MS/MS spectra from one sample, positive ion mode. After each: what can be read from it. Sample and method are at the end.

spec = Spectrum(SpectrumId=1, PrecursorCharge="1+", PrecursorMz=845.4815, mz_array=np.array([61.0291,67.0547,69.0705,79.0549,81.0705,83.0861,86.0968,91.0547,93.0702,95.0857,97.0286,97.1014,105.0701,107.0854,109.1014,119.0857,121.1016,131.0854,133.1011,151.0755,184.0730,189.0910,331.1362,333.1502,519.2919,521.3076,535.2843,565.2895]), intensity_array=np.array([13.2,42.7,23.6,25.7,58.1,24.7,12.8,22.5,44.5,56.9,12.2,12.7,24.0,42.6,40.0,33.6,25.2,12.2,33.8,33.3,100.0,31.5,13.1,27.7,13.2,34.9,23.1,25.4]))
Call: Low-mass fragments fit 131.0854 C10H11+, 119.0857 C9H11+, 109.1014 C8H13+, 107.0854 C8H11+, 105.0701 C8H9+, 97.1014 C7H13+, 97.0286 C5H5O2+, 95.0857 C7H11+, 93.0702 C7H9+, 91.0547 C7H7+, 86.0968 C5H12N+, 83.0861 C6H11+, 81.0705 C6H9+, 79.0549 C6H7+, 69.0705 C5H9+, 67.0547 C5H7+, 61.0291 C2H5O2+. No formula scored well. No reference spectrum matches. RT = 7.9 min

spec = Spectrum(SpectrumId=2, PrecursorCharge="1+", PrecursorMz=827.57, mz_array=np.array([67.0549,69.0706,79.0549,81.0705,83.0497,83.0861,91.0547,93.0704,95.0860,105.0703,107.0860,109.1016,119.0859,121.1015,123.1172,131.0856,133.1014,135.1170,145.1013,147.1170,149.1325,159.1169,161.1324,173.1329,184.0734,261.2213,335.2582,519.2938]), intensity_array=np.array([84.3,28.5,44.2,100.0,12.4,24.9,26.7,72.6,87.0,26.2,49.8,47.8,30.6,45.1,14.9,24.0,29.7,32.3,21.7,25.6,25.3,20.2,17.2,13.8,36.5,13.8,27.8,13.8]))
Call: Low-mass fragments fit 173.1329 C13H17+, 161.1324 C12H17+, 159.1169 C12H15+, 149.1325 C11H17+, 145.1013 C11H13+, 131.0856 C10H11+, 119.0859 C9H11+, 109.1016 C8H13+, 107.0860 C8H11+, 105.0703 C8H9+, 95.0860 C7H11+, 93.0704 C7H9+, 91.0547 C7H7+, 83.0861 C6H11+, 83.0497 C5H7O+, 81.0705 C6H9+, 79.0549 C6H7+, 69.0706 C5H9+, 67.0549 C5H7+. No formula scored well. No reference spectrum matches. RT = 8.1 min

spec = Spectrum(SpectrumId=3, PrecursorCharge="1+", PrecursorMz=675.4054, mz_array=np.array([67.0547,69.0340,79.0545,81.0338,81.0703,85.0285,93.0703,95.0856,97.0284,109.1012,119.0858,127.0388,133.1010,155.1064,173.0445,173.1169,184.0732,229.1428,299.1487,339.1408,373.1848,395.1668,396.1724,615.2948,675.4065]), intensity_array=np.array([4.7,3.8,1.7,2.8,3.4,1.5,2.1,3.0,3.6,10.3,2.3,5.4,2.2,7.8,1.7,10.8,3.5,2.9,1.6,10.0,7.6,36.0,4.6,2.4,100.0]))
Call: Low-mass fragments fit 119.0858 C9H11+, 109.1012 C8H13+, 97.0284 C5H5O2+, 95.0856 C7H11+, 93.0703 C7H9+, 81.0703 C6H9+, 81.0338 C5H5O+, 69.0340 C4H5O+, 67.0547 C5H7+. No formula scored well. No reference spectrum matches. RT = 8.1 min

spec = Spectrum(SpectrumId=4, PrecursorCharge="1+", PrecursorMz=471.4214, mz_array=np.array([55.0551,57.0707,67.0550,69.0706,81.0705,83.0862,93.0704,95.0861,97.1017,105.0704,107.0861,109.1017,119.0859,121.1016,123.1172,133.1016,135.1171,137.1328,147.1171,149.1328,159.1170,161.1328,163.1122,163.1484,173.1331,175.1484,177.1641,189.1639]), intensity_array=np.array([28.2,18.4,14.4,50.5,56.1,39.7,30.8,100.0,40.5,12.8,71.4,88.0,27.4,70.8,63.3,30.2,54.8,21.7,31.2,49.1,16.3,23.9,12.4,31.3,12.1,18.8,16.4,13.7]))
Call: Low-mass fragments fit 173.1331 C13H17+, 163.1484 C12H19+, 163.1122 C11H15O+, 161.1328 C12H17+, 159.1170 C12H15+, 149.1328 C11H17+, 137.1328 C10H17+, 119.0859 C9H11+, 109.1017 C8H13+, 107.0861 C8H11+, 105.0704 C8H9+, 97.1017 C7H13+, 95.0861 C7H11+, 93.0704 C7H9+, 83.0862 C6H11+, 81.0705 C6H9+, 69.0706 C5H9+. No formula scored well. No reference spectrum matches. RT = 8.1 min

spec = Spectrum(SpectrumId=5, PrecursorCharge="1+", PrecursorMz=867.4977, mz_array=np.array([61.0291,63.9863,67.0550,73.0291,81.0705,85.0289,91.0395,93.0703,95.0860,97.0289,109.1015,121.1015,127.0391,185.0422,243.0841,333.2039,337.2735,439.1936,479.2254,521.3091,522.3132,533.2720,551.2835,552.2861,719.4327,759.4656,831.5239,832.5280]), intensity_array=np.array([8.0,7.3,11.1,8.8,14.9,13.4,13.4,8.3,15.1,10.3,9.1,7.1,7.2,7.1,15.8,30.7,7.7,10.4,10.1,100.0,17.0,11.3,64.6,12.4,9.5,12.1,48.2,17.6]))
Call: Low-mass fragments fit 127.0391 C6H7O3+, 109.1015 C8H13+, 97.0289 C5H5O2+, 95.0860 C7H11+, 93.0703 C7H9+, 91.0395 C3H7O3+, 85.0289 C4H5O2+, 81.0705 C6H9+, 73.0291 C3H5O2+, 67.0550 C5H7+, 61.0291 C2H5O2+. No formula scored well. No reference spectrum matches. RT = 8.0 min

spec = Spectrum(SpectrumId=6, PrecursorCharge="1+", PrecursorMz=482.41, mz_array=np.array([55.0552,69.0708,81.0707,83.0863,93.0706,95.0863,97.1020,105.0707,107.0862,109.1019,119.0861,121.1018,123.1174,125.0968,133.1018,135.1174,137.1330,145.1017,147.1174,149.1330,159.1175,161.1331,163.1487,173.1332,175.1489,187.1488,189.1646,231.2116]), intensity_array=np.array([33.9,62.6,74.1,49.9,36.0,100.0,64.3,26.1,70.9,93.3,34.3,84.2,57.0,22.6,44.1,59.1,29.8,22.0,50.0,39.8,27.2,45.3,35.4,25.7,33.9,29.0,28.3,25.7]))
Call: Low-mass fragments fit 173.1332 C13H17+, 163.1487 C12H19+, 161.1331 C12H17+, 159.1175 C12H15+, 149.1330 C11H17+, 145.1017 C11H13+, 137.1330 C10H17+, 125.0968 C8H13O+, 119.0861 C9H11+, 109.1019 C8H13+, 107.0862 C8H11+, 105.0707 C8H9+, 97.1020 C7H13+, 95.0863 C7H11+, 93.0706 C7H9+. No formula scored well. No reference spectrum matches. RT = 8.0 min

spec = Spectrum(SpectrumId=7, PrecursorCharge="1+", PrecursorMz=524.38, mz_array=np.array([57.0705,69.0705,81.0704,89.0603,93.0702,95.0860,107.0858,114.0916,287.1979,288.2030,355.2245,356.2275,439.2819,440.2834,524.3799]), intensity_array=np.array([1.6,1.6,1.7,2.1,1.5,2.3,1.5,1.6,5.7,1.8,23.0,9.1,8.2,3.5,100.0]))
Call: Low-mass fragments fit 114.0916 C6H12NO+, 107.0858 C8H11+, 95.0860 C7H11+, 93.0702 C7H9+, 89.0603 C4H9O2+, 81.0704 C6H9+, 69.0705 C5H9+, 57.0705 C4H9+. No formula scored well. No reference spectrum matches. RT = 7.8 min

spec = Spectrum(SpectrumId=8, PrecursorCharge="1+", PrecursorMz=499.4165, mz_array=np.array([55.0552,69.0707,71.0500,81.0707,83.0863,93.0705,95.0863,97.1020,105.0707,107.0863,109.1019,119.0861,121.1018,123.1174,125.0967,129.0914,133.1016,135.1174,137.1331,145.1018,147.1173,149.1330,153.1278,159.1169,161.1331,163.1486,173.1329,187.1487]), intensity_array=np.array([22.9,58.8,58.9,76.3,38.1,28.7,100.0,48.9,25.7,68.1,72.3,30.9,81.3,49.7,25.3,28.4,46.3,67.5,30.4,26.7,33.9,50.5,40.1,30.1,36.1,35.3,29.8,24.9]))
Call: Low-mass fragments fit 173.1329 C13H17+, 163.1486 C12H19+, 161.1331 C12H17+, 159.1169 C12H15+, 153.1278 C10H17O+, 149.1330 C11H17+, 145.1018 C11H13+, 137.1331 C10H17+, 129.0914 C7H13O2+, 125.0967 C8H13O+, 119.0861 C9H11+, 109.1019 C8H13+, 107.0863 C8H11+, 97.1020 C7H13+, 95.0863 C7H11+, 93.0705 C7H9+, 83.0863 C6H11+. No formula scored well. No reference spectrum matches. RT = 8.0 min

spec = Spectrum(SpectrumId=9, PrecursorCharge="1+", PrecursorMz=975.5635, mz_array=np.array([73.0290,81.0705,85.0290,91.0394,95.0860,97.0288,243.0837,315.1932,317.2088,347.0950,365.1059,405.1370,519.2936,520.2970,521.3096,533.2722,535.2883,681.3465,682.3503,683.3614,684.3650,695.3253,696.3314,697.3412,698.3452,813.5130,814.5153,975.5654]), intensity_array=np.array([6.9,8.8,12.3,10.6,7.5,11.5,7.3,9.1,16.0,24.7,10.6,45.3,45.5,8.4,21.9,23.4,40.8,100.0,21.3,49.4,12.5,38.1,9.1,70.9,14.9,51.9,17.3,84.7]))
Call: Low-mass fragments fit 97.0288 C5H5O2+, 95.0860 C7H11+, 91.0394 C3H7O3+, 85.0290 C4H5O2+, 81.0705 C6H9+, 73.0290 C3H5O2+. No formula scored well. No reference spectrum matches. RT = 8.0 min

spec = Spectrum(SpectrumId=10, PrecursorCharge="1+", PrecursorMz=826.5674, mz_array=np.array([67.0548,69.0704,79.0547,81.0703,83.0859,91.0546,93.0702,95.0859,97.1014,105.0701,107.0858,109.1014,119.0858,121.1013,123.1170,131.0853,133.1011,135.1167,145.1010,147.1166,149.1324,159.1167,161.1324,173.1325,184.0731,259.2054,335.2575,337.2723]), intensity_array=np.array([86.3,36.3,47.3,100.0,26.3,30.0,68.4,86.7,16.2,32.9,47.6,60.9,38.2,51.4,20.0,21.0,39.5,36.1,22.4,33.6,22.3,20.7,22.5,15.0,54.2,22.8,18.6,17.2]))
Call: Low-mass fragments fit 173.1325 C13H17+, 161.1324 C12H17+, 159.1167 C12H15+, 149.1324 C11H17+, 145.1010 C11H13+, 131.0853 C10H11+, 119.0858 C9H11+, 109.1014 C8H13+, 107.0858 C8H11+, 105.0701 C8H9+, 97.1014 C7H13+, 95.0859 C7H11+, 93.0702 C7H9+, 91.0546 C7H7+, 83.0859 C6H11+, 81.0703 C6H9+, 79.0547 C6H7+, 69.0704 C5H9+, 67.0548 C5H7+. No formula scored well. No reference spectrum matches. RT = 8.1 min

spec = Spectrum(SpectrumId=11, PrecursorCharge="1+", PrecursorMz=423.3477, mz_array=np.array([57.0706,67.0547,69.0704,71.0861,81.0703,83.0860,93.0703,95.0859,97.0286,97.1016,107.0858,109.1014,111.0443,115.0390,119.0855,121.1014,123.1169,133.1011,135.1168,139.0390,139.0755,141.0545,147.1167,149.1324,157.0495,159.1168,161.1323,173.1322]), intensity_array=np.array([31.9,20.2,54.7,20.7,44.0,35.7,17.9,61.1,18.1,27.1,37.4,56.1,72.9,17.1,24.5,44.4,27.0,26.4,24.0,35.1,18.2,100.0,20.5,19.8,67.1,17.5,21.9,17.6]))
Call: Low-mass fragments fit 173.1322 C13H17+, 161.1323 C12H17+, 159.1168 C12H15+, 149.1324 C11H17+, 141.0545 C7H9O3+, 139.0390 C7H7O3+, 119.0855 C9H11+, 115.0390 C5H7O3+, 111.0443 C6H7O2+, 109.1014 C8H13+, 107.0858 C8H11+, 97.1016 C7H13+, 97.0286 C5H5O2+, 95.0859 C7H11+, 93.0703 C7H9+, 83.0860 C6H11+, 81.0703 C6H9+, 71.0861 C5H11+, 69.0704 C5H9+, 67.0547 C5H7+, 57.0706 C4H9+. No formula scored well. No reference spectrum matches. RT = 8.3 min

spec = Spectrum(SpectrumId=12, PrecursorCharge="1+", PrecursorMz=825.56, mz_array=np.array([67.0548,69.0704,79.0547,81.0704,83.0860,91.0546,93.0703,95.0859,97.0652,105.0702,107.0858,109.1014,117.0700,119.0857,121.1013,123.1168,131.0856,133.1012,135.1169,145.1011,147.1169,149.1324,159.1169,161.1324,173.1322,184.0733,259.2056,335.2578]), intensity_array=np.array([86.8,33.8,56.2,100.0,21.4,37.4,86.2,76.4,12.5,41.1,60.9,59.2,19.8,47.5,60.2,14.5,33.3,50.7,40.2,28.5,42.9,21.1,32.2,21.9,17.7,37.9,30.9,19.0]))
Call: Low-mass fragments fit 173.1322 C13H17+, 161.1324 C12H17+, 159.1169 C12H15+, 149.1324 C11H17+, 145.1011 C11H13+, 131.0856 C10H11+, 119.0857 C9H11+, 117.0700 C9H9+, 109.1014 C8H13+, 107.0858 C8H11+, 105.0702 C8H9+, 97.0652 C6H9O+, 95.0859 C7H11+, 93.0703 C7H9+, 91.0546 C7H7+, 83.0860 C6H11+, 81.0704 C6H9+, 79.0547 C6H7+, 69.0704 C5H9+, 67.0548 C5H7+. No formula scored well. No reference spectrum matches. RT = 7.9 min

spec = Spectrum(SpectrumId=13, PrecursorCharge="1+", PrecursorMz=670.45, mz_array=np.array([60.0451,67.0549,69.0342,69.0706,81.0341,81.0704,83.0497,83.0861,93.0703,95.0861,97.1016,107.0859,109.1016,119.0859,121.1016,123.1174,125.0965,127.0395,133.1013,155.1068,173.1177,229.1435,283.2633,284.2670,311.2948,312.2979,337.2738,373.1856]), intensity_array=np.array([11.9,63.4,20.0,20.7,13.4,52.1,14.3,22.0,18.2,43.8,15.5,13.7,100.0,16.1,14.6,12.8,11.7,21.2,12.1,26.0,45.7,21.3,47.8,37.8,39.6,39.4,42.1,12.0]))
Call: Low-mass fragments fit 173.1177 C9H17O3+, 155.1068 C9H15O2+, 127.0395 C6H7O3+, 125.0965 C8H13O+, 119.0859 C9H11+, 109.1016 C8H13+, 107.0859 C8H11+, 97.1016 C7H13+, 95.0861 C7H11+, 93.0703 C7H9+, 83.0861 C6H11+, 83.0497 C5H7O+, 81.0704 C6H9+, 81.0341 C5H5O+, 69.0706 C5H9+, 69.0342 C4H5O+, 67.0549 C5H7+, 60.0451 C2H6NO+. No formula scored well. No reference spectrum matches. RT = 8.1 min

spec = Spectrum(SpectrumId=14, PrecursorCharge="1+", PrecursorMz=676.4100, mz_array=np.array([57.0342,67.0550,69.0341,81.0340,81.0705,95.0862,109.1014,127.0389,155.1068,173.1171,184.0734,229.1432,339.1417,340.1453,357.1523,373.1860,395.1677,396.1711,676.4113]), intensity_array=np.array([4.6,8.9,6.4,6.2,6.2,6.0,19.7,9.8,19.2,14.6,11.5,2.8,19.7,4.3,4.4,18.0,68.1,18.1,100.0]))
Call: Low-mass fragments fit 155.1068 C9H15O2+, 127.0389 C6H7O3+, 109.1014 C8H13+, 95.0862 C7H11+, 81.0705 C6H9+, 81.0340 C5H5O+, 69.0341 C4H5O+, 67.0550 C5H7+, 57.0342 C3H5O+. No formula scored well. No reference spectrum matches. RT = 8.1 min

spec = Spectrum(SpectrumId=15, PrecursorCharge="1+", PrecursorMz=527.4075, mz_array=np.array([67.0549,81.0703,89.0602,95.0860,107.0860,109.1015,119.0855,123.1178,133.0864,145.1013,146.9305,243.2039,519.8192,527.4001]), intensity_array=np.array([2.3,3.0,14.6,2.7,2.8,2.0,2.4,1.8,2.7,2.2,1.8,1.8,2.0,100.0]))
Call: Low-mass fragments fit 145.1013 C11H13+, 119.0855 C9H11+, 109.1015 C8H13+, 107.0860 C8H11+, 95.0860 C7H11+, 89.0602 C4H9O2+, 81.0703 C6H9+, 67.0549 C5H7+. No formula scored well. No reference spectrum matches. RT = 7.8 min

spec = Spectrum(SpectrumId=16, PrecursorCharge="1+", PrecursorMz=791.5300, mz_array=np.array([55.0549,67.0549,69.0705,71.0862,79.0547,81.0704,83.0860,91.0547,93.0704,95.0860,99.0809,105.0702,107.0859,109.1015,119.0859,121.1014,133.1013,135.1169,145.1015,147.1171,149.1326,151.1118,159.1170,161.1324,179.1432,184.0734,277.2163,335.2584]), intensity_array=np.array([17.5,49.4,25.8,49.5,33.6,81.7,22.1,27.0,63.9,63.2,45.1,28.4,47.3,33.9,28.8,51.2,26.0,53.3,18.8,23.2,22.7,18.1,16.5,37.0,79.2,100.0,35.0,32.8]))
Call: Low-mass fragments fit 161.1324 C12H17+, 159.1170 C12H15+, 151.1118 C10H15O+, 149.1326 C11H17+, 145.1015 C11H13+, 119.0859 C9H11+, 109.1015 C8H13+, 107.0859 C8H11+, 105.0702 C8H9+, 99.0809 C6H11O+, 95.0860 C7H11+, 93.0704 C7H9+, 91.0547 C7H7+, 83.0860 C6H11+, 81.0704 C6H9+, 79.0547 C6H7+, 71.0862 C5H11+, 69.0705 C5H9+, 67.0549 C5H7+, 55.0549 C4H7+. No formula scored well. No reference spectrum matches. RT = 8.2 min

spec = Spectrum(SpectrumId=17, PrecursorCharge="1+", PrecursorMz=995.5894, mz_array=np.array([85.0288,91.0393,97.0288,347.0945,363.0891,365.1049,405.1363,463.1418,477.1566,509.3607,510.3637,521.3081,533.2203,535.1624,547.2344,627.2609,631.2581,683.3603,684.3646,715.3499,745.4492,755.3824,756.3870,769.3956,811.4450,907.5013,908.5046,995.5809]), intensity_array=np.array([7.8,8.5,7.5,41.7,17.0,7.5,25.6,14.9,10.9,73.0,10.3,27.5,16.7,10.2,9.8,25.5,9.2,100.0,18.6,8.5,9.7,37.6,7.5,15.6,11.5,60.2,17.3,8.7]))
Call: Low-mass fragments fit 97.0288 C5H5O2+, 91.0393 C3H7O3+, 85.0288 C4H5O2+. No formula scored well. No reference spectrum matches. RT = 8.0 min

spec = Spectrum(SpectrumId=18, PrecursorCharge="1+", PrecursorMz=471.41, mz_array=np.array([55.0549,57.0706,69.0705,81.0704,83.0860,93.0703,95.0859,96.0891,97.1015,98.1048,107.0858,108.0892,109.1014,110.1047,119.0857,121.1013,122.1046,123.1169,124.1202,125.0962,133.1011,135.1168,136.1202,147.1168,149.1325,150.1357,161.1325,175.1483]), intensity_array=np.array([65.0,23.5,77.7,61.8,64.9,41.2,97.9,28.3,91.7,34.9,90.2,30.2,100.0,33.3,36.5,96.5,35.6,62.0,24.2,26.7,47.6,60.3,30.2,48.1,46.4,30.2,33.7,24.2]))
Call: Low-mass fragments fit 161.1325 C12H17+, 149.1325 C11H17+, 125.0962 C8H13O+, 119.0857 C9H11+, 109.1014 C8H13+, 107.0858 C8H11+, 97.1015 C7H13+, 95.0859 C7H11+, 93.0703 C7H9+, 83.0860 C6H11+, 81.0704 C6H9+, 69.0705 C5H9+, 57.0706 C4H9+, 55.0549 C4H7+. No formula scored well. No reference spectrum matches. RT = 7.8 min

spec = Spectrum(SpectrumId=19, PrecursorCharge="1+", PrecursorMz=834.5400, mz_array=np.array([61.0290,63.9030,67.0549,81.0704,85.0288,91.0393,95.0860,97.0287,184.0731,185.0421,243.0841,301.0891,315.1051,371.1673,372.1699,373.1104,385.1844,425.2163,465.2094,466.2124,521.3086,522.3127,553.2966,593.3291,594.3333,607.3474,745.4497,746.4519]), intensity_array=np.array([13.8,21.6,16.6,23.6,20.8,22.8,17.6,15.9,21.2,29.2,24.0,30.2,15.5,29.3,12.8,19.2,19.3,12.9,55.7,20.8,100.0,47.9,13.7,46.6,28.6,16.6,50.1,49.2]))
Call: Low-mass fragments fit 97.0287 C5H5O2+, 95.0860 C7H11+, 91.0393 C3H7O3+, 85.0288 C4H5O2+, 81.0704 C6H9+, 67.0549 C5H7+, 61.0290 C2H5O2+. No formula scored well. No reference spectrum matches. RT = 8.4 min

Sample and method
Organism: Euphorbiaceae
Mass spectrometer: Q-Exactive Plus
Preparation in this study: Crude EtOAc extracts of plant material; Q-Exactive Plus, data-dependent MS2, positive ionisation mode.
Material: plant crude extract
Extract: ethyl acetate
Method: Q-Exactive Plus, ddMS2, positive mode
Setting: New Caledonia
Data set: New Caledonian Euphorbiaceae part1
